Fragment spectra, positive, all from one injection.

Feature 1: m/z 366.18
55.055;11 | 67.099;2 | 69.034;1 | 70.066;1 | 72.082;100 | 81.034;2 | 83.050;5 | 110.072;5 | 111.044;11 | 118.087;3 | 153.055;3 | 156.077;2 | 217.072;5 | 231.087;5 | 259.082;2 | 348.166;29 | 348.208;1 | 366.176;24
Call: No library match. No formula scored well. Small ions: 111.044 C6H7O2+, 110.072 C5H8N3+. RT = 1.1 min

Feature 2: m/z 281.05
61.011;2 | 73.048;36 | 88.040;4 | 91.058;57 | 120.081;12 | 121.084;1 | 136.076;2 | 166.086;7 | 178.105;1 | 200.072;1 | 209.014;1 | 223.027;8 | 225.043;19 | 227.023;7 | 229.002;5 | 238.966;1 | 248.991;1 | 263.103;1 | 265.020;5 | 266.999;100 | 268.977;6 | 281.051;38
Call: Likely siloxane background ion. RT = 1.1 min

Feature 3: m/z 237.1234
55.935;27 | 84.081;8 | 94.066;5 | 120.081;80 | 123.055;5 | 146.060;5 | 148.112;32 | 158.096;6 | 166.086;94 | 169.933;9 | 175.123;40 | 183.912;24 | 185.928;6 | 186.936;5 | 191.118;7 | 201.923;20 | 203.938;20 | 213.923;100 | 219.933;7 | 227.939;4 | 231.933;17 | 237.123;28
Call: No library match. No formula scored well. Small ions: 158.096 C11H12N+, 148.112 C10H14N+, 120.081 C8H10N+, 84.081 C5H10N+. Often a marker: 120.081 (phenylalanine immonium); isomers are possible. RT = 1.1 min

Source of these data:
Organism: Curvularia lunata
Instrument: Q Exactive Plus
Preparation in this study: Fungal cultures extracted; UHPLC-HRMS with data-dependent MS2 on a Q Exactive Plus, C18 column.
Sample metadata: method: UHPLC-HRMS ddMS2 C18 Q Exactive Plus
Data set: environmental fungi dataset 01
Tags: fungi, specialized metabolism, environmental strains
